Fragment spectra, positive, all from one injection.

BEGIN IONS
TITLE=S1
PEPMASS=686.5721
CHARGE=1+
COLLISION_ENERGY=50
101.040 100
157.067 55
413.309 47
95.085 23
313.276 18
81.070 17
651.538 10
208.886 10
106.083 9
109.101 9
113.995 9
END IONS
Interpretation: No confident formula. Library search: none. Retention 47 s.

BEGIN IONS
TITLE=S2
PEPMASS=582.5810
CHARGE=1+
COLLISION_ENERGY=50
582.579 100 C37H76NO3+ precursor
311.296 82
298.310 81 C19H40NO+
88.076 32
70.065 25
102.092 11
311.256 10
159.016 7
252.174 7
END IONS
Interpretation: Composition C37H76NO3+; not identified further. Retention 47 s.

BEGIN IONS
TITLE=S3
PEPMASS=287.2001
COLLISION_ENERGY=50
177.068 100
69.070 53 C5H9+
287.199 49 C19H27O2+ precursor
109.065 47 C7H9O+
97.005 44
143.086 44 C11H11+
107.085 41 C8H11+
180.082 41
269.189 41
81.070 39 C6H9+
119.086 36 C9H11+
98.984 35
78.990 34
169.101 33 C13H13+
57.070 32 C4H9+
END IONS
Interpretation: Best ion formula, uncertain: C19H27O2+. May be an in-source fragment. Retention 47 s.

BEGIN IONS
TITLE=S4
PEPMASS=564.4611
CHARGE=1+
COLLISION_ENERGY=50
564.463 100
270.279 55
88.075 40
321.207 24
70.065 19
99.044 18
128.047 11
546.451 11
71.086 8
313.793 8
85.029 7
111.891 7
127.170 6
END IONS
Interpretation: Neutral losses: H2O to 546.451. No confident formula. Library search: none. Retention 48 s.

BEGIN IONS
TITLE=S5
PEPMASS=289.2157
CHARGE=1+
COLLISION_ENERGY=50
57.070 100 C4H9+
85.065 47 C5H9O+
147.080 41 C10H11O+
148.177 39
135.119 39
134.953 38
55.022 37
END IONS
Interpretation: Best ion formula, uncertain: C19H29O2+. The spectrum may be mixed. Retention 48 s.

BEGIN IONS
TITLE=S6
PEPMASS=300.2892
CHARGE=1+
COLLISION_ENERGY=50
62.060 100 C2H8NO+
244.263 69 C15H34NO+ (C3H4O lost)
57.070 63 C4H9+
71.086 42 C5H11+
89.060 31
226.865 28
58.923 24
END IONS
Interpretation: [M+H]+ of C18H37NO2; a weak lead is Palmitoylethanolamide, CCCCCCCCCCCCCCCC(=O)NCCO or something close to it. The spectrum may be mixed. Retention 48 s.
Candidates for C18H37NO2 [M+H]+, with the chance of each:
26% Palmitoylethanolamide, CCCCCCCCCCCCCCCC(=O)NCCO
74% none of these

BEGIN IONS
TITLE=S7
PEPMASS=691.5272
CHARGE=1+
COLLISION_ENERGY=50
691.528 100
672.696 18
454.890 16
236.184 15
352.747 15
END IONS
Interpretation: Reads as inorganic or metal-containing ion. Retention 48 s.

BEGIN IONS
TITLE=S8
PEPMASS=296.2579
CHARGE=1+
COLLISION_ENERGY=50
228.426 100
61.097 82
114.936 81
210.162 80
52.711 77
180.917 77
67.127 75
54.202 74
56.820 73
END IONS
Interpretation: Best ion formula, uncertain: C18H34NO2+. Much of the strong signal is not assigned to this ion. Retention 48 s.

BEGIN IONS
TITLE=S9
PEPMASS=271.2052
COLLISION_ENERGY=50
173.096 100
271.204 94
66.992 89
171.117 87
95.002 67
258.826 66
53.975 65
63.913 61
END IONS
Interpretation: Best ion formula, uncertain: C19H27O+. This ion alone may not settle the call. The spectrum may be mixed. Retention 48 s.

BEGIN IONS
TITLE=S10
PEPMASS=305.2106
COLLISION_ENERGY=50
91.054 100 C7H7+
92.058 54
58.065 35
213.240 9
119.087 8
END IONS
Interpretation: Best ion formula, uncertain: C19H29O3+. This ion alone may not settle the call. The spectrum may be mixed. Retention 49 s.

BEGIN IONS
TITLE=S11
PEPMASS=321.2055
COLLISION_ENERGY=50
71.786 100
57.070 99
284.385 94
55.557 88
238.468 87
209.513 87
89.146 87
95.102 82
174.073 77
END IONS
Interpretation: Best ion formula, uncertain: C19H29O4+. Much of the strong signal is not assigned to this ion. The spectrum may be mixed. Retention 49 s.

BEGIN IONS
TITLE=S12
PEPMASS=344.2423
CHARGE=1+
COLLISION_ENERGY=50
106.087 100 C4H12NO2+
57.070 78 C4H9+
70.065 76 C4H8N+
101.060 66 C5H9O2+
104.005 40
88.076 40 C4H10NO+
89.060 35
END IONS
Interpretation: Best ion formula, uncertain: C18H34NO5+. This scan alone may not settle the call. The spectrum may be mixed. Retention 50 s.

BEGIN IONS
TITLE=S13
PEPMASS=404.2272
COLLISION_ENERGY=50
149.060 100 C9H9O2+
105.033 77 C7H5O+
236.812 13
80.015 12
END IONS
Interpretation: Best ion formula, uncertain: C19H34NO8+. The spectrum may be mixed. Retention 50 s.

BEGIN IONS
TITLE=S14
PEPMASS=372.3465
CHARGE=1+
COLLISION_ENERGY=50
129.091 100 C7H13O2+
57.070 37 C4H9+
372.348 33 C22H46NO3+ precursor
270.280 32
88.076 22 C4H10NO+
73.028 17 C3H5O2+
335.388 15
70.065 14 C4H8N+
199.920 12
310.222 11
END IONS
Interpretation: Best ion formula, uncertain: C22H46NO3+. Retention 50 s.

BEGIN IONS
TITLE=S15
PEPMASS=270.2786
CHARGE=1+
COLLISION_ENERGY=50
270.279 100 C17H36NO+ precursor
88.076 22 C4H10NO+
57.070 16 C4H9+
70.065 8 C4H8N+
71.086 4 C5H11+
END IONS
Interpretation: [M+H]+ of C17H35NO; a weak lead is 4-tridecylmorpholine, CCCCCCCCCCCCCN1CCOCC1 or something close to it. Retention 51 s.
Candidates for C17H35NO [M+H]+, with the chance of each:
68% 4-tridecylmorpholine, CCCCCCCCCCCCCN1CCOCC1
3% 4-(11-methyldodecyl)morpholine, CC(C)CCCCCCCCCCN1CCOCC1
29% none of these

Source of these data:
Instrument: Thermo Orbitrap Exploris 240
Sample: run type: blank
Project: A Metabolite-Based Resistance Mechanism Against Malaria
